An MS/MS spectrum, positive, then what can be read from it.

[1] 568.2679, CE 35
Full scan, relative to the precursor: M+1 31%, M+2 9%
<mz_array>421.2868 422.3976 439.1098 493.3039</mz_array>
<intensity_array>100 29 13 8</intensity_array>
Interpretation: Candidate ion formulas, none certain: C28H43NO9P+ (56% of fragment height). Retention time: 65.1 min.

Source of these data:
Listed for the study as a whole: Petroselinum crispum, blank sample
MS platform: LTQ-FT (Thermo Fisher Scientific)
Sample metadata: tissue: root; cultivar: Paramount; organism: Petroselinum crispum; treatment: cultivation shelf grown
Data set: LC-MS analysis of parsley
Repository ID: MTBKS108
